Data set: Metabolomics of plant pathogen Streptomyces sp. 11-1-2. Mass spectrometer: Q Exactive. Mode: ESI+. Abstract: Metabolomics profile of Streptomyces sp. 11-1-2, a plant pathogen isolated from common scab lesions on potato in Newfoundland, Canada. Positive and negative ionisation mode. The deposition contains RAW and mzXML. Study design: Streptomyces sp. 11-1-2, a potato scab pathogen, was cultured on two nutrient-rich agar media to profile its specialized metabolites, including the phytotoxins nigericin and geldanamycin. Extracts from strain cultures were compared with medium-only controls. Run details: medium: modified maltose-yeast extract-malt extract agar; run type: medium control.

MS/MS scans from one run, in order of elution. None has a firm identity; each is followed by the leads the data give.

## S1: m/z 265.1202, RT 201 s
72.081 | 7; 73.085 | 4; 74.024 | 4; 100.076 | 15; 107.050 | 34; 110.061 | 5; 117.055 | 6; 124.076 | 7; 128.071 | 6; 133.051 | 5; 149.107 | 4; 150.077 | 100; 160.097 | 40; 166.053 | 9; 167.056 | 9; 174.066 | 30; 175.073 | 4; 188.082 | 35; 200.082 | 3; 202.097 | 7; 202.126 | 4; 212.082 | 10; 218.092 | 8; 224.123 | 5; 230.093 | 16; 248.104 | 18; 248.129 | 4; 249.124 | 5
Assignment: By mass alone: 160.097 C7H14NO3+, 128.071 C6H10NO2+, 124.076 C7H10NO+, 117.055 C5H9O3+, 107.050 C7H7O+, 100.076 C5H10NO+. No confident formula. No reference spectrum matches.

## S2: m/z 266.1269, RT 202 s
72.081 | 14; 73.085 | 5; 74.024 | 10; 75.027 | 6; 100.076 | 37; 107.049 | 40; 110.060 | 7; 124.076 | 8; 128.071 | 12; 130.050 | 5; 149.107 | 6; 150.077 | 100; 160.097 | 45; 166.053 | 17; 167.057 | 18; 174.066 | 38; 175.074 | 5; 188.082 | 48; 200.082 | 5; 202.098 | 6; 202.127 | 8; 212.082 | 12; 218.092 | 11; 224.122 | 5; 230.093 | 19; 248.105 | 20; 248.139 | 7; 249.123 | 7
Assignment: By mass alone: 167.057 C6H7N4O2+, 160.097 C7H14NO3+, 149.107 C9H13N2+, 128.071 C6H10NO2+, 124.076 C7H10NO+, 110.060 C6H8NO+, 107.049 C7H7O+, 100.076 C5H10NO+. No confident formula. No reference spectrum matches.

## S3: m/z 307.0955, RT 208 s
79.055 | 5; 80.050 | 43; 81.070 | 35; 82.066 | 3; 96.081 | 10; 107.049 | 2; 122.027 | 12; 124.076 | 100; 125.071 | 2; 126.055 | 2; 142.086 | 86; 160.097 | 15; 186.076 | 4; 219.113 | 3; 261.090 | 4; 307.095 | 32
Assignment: Ion C11H19N2O6S+, likely [M+H]+ of C11H18N2O6S; structure open.
Peaks:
- m/z 79.055 C6H7+
- m/z 80.050 C5H6N+
- m/z 81.070 C6H9+
- m/z 96.081 C6H10N+
- m/z 122.027 C3H8NO2S+ (loss of C8H11NO4)
- m/z 124.076 C7H10NO+ (loss of C4H9NO5S)
- m/z 142.086 C7H12NO2+ (loss of C4H7NO4S)
- m/z 160.097 C7H14NO3+ (loss of C4H5NO3S)
- m/z 186.076 C8H12NO4+ (loss of C3H7NO2S)
- m/z 261.090 C10H17N2O4S+ (loss of CH2O2)
- m/z 307.095 precursor

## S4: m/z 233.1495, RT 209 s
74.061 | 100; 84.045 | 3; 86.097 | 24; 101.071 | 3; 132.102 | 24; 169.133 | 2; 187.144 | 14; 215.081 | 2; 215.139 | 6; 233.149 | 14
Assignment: Ion C10H21N2O4+, likely [M+H]+ of C10H20N2O4; structure open.
Possible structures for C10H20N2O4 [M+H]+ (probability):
- Threonylleucine, CC(C)CC(NC(=O)C(N)C(C)O)C(=O)O: 30%
- Thr-Ile, CCC(C)C(NC(=O)C(N)C(C)O)C(=O)O: 10%
- something else: 60%
Peaks:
- m/z 74.061 C3H8NO+ (loss of C7H13NO3)
- m/z 86.097 C5H12N+ (loss of C5H9NO4)
- m/z 132.102 C6H14NO2+ (loss of C4H7NO2)
- m/z 187.144 C9H19N2O2+ (loss of CH2O2)
- m/z 215.139 C10H19N2O3+ (loss of H2O)
- m/z 233.149 precursor

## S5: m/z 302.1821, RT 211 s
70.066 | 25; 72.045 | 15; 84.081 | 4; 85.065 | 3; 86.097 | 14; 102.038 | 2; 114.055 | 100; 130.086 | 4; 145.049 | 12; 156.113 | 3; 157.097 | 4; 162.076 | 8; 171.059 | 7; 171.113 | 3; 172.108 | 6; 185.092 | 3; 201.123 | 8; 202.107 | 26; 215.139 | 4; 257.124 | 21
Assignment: Precursor loses C2H7N to 257.124. By mass alone: 172.108 C7H14N3O2+, 86.097 C5H12N+. Tentative formulas, best first: C12H24N5O4+ (79% of fragment height). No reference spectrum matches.

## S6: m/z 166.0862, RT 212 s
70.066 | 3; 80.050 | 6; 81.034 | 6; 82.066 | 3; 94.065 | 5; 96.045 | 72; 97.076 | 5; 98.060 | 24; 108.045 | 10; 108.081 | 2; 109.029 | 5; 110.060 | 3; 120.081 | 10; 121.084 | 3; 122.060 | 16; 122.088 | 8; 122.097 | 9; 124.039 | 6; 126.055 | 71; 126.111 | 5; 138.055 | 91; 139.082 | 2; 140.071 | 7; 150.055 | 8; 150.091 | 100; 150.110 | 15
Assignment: Composition C9H12NO2+; not identified further.
Peaks:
- m/z 80.050 C5H6N+ (loss of C4H6O2)
- m/z 81.034 C5H5O+ (loss of C4H7NO)
- m/z 94.065 C6H8N+ (loss of C3H4O2)
- m/z 96.045 C5H6NO+ (loss of C4H6O)
- m/z 98.060 C5H8NO+ (loss of C4H4O)
- m/z 108.045 C6H6NO+ (loss of C3H6O)
- m/z 109.029 C6H5O2+ (loss of C3H7N)
- m/z 120.081 C8H10N+ (loss of CH2O2)
- m/z 122.060 C7H8NO+ (loss of C2H4O)
- m/z 122.097 C8H12N+ (loss of CO2)
- m/z 124.039 C6H6NO2+ (loss of C3H6)
- m/z 126.055 C6H8NO2+ (loss of C3H4)
- m/z 138.055 C7H8NO2+ (loss of C2H4)
- m/z 140.071 C7H10NO2+ (loss of C2H2)
- m/z 150.055 C8H8NO2+ (loss of CH4)

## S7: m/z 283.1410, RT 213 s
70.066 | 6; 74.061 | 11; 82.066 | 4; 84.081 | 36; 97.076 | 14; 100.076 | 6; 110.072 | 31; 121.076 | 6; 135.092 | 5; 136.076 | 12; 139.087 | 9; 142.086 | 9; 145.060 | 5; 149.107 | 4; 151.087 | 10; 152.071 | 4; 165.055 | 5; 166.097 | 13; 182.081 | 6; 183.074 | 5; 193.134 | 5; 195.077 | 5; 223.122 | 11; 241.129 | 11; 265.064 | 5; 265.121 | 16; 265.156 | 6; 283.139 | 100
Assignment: By mass alone: 166.097 C8H12N3O+, 152.071 C8H10NO2+, 151.087 C8H11N2O+, 149.107 C9H13N2+, 142.086 C7H12NO2+, 139.087 C7H11N2O+, 136.076 C8H10NO+, 135.092 C8H11N2+, 121.076 C7H9N2+, 110.072 C5H8N3+, 100.076 C5H10NO+, 97.076 C5H9N2+, 84.081 C5H10N+, 82.066 C5H8N+. Often a marker: 136.076 (tyrosine immonium), 110.072 (histidine immonium), 84.081 (lysine or pipecolate immonium); isomers are possible. No confident formula. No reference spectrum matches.

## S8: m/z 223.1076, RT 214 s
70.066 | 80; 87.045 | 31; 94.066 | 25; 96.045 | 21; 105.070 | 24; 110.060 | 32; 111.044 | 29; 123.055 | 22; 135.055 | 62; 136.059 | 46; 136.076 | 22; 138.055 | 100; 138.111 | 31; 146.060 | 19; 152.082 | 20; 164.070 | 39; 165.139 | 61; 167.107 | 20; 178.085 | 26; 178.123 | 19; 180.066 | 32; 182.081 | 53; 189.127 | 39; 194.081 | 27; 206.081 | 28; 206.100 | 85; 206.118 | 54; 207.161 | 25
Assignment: Tentative composition C11H15N2O3+.
Peaks:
- m/z 70.066 C4H8N+ (loss of C7H7NO3)
- m/z 87.045 C4H7O2+ (loss of C7H8N2O)
- m/z 94.066 C6H8N+ (loss of C5H7NO3)
- m/z 96.045 C5H6NO+ (loss of C6H9NO2)
- m/z 105.070 C8H9+ (loss of C3H6N2O3)
- m/z 110.060 C6H8NO+ (loss of C5H7NO2)
- m/z 111.044 C6H7O2+ (loss of C5H8N2O)
- m/z 123.055 C6H7N2O+ (loss of C5H8O2)
- m/z 135.055 C7H7N2O+ (loss of C4H8O2)
- m/z 136.076 C8H10NO+ (loss of C3H5NO2)
- m/z 138.055 C7H8NO2+ (loss of C4H7NO)
- m/z 146.060 C9H8NO+ (loss of C2H7NO2)
- m/z 164.070 C9H10NO2+ (loss of C2H5NO)
- m/z 167.107 C10H15O2+ (loss of CN2O)
- m/z 180.066 C9H10NO3+ (loss of C2H5N)
- m/z 182.081 C9H12NO3+ (loss of C2H3N)
- m/z 194.081 C10H12NO3+ (loss of CH3N)
- m/z 206.081 C11H12NO3+ (loss of NH3)

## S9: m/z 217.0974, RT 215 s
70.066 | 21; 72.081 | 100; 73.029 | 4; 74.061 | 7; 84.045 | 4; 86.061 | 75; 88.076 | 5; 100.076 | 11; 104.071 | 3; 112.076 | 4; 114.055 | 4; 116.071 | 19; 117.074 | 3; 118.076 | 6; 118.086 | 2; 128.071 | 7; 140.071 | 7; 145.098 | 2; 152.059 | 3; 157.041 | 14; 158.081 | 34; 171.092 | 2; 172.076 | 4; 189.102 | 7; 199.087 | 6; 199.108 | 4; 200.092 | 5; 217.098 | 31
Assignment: No confident formula. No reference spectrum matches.

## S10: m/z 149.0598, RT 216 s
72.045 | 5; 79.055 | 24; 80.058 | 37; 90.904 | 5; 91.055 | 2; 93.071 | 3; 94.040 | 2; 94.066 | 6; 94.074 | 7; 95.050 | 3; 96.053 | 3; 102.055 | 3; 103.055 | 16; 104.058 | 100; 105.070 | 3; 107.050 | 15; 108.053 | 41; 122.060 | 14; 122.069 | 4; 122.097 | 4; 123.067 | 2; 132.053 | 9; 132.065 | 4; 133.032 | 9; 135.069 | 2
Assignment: Ion C9H9O2+, likely [M+H]+ of C9H8O2; structure open. Much of the strong signal is not assigned to this ion.

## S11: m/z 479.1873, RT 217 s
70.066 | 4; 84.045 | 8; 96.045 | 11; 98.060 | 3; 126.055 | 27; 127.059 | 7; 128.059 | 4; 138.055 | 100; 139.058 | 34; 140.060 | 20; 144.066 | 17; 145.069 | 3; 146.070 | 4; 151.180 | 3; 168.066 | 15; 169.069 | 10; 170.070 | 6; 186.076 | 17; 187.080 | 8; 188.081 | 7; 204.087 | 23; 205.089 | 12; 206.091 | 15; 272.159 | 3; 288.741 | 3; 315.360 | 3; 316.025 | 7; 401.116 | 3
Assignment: [M+H-H2O]+ of C19H32N2O13; probably (NAG)(NAM)-None, CC(=O)NC1C(OC2C(CO)OC(O)C(NC(C)=O)C2OC(C)C(=O)O)OC(CO)C(O)C1O or a near isomer.
Possible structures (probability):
- (NAG)(NAM)-None, CC(=O)NC1C(OC2C(CO)OC(O)C(NC(C)=O)C2OC(C)C(=O)O)OC(CO)C(O)C1O as [M+H-H2O]+: 10%
- (NAG)(anNAM)-None, CC(=O)NC1C(OC2C3COC(O3)C(NC(C)=O)C2OC(C)C(=O)O)OC(CO)C(O)C1O as [M+H]+: 4%
- something else: 86%
Peaks:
- m/z 84.045 C4H6NO+
- m/z 96.045 C5H6NO+
- m/z 126.055 C6H8NO2+
- m/z 138.055 C7H8NO2+
- m/z 144.066 C6H10NO3+
- m/z 168.066 C8H10NO3+
- m/z 186.076 C8H12NO4+
- m/z 204.087 C8H14NO5+
- m/z 205.089 C15H11N+•

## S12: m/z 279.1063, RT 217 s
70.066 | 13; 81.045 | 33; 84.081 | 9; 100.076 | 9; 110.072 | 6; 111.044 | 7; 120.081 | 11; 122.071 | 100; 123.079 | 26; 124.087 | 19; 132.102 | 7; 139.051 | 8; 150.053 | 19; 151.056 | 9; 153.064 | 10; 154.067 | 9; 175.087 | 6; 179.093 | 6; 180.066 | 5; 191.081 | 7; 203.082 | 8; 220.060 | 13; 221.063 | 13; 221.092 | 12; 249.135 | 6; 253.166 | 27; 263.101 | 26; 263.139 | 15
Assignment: By mass alone: 139.051 C6H7N2O2+, 132.102 C6H14NO2+, 124.087 C6H10N3+, 122.071 C6H8N3+, 111.044 C6H7O2+, 110.072 C5H8N3+, 100.076 C5H10NO+, 84.081 C5H10N+. No confident formula. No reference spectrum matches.

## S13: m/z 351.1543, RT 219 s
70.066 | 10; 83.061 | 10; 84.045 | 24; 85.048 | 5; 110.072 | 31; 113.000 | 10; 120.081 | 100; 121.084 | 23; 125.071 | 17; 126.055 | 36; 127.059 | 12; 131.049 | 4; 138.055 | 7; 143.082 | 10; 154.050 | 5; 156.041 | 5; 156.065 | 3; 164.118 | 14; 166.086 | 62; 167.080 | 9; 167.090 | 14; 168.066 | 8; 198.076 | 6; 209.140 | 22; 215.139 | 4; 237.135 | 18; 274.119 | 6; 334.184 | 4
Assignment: By mass alone: 168.066 C8H10NO3+, 164.118 C9H14N3+, 154.050 C7H8NO3+, 143.082 C6H11N2O2+, 138.055 C7H8NO2+, 126.055 C6H8NO2+, 125.071 C6H9N2O+, 120.081 C8H10N+, 110.072 C5H8N3+, 84.045 C4H6NO+, 83.061 C4H7N2+. Often a marker: 120.081 (phenylalanine immonium), 110.072 (histidine immonium), 84.045 (glutamate or glutamine fragment); isomers are possible. No confident formula. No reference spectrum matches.

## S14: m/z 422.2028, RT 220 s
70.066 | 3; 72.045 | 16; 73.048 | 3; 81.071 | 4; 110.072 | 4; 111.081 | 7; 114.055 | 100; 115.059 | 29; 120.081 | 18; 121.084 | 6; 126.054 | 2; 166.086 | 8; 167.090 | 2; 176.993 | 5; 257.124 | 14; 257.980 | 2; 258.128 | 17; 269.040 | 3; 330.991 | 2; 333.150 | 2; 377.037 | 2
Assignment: By mass alone: 120.081 C8H10N+, 114.055 C5H8NO2+, 111.081 C7H11O+. Often a marker: 120.081 (phenylalanine immonium); isomers are possible. No confident formula. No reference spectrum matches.

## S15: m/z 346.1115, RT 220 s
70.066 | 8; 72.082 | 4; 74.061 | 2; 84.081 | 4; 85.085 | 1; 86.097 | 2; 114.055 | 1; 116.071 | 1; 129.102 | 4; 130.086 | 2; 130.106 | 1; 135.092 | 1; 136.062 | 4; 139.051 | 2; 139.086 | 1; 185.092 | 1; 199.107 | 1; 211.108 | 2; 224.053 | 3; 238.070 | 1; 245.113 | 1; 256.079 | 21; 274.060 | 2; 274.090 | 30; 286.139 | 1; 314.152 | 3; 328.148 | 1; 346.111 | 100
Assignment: By mass alone: 139.051 C6H7N2O2+, 136.062 C5H6N5+, 130.086 C6H12NO2+, 129.102 C6H13N2O+, 86.097 C5H12N+, 84.081 C5H10N+. No confident formula. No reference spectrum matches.

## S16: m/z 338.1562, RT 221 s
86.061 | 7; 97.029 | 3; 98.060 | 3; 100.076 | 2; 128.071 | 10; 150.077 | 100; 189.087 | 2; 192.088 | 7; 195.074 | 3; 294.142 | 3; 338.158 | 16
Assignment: Ion C13H20N7O4+, likely [M+H]+ of C13H19N7O4; structure open.
Peaks:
- m/z 86.061 C4H8NO+
- m/z 128.071 C6H10NO2+
- m/z 150.077 C6H8N5+ (loss of C7H12N2O4)
- m/z 192.088 C8H10N5O+ (loss of C5H10N2O3)
- m/z 338.158 precursor

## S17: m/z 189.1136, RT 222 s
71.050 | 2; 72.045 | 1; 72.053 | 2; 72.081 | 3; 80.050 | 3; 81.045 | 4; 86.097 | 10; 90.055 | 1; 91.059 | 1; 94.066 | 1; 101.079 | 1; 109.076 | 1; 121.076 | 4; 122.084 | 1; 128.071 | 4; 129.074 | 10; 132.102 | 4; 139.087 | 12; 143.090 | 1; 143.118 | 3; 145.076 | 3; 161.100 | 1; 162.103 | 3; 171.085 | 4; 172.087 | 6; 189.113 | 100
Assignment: Precursor loses NH3 to 172.087, HCN to 162.103. By mass alone: 172.087 C10H10N3+, 162.103 C9H12N3+, 145.076 C9H9N2+, 121.076 C7H9N2+, 109.076 C6H9N2+, 86.097 C5H12N+, 81.045 C4H5N2+, 80.050 C5H6N+. Often a marker: 86.097 (leucine or isoleucine immonium); isomers are possible. No confident formula. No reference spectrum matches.

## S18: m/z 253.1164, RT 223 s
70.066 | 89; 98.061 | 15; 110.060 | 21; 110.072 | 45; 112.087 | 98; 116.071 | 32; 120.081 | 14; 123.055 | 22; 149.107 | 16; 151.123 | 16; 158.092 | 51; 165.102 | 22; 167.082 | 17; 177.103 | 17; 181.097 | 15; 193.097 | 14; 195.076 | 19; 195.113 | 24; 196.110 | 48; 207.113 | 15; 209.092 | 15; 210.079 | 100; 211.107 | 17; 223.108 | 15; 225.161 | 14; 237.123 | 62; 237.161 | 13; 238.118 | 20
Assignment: Precursor loses C2H2O to 211.107. By mass alone: 149.107 C9H13N2+, 123.055 C6H7N2O+, 116.071 C5H10NO2+, 112.087 C5H10N3+, 110.072 C5H8N3+, 110.060 C6H8NO+, 98.061 C5H8NO+. Often a marker: 110.072 (histidine immonium); isomers are possible. No confident formula. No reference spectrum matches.

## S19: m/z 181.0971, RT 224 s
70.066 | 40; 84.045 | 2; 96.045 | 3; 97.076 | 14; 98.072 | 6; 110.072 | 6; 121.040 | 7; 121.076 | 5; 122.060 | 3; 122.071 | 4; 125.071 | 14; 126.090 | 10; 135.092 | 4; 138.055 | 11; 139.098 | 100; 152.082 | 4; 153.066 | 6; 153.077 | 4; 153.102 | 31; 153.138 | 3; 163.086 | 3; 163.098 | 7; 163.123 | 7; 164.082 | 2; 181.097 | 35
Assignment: Composition C9H13N2O2+; not identified further.
Peaks:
- m/z 70.066 C4H8N+ (loss of C5H5NO2)
- m/z 97.076 C5H9N2+ (loss of C4H4O2)
- m/z 121.040 C6H5N2O+ (loss of C3H8O)
- m/z 121.076 C7H9N2+ (loss of C2H4O2)
- m/z 125.071 C6H9N2O+ (loss of C3H4O)
- m/z 135.092 C8H11N2+ (loss of CH2O2)
- m/z 138.055 C7H8NO2+ (loss of C2H5N)
- m/z 153.066 C7H9N2O2+ (loss of C2H4)
- m/z 153.102 C8H13N2O+ (loss of CO)
- m/z 181.097 precursor
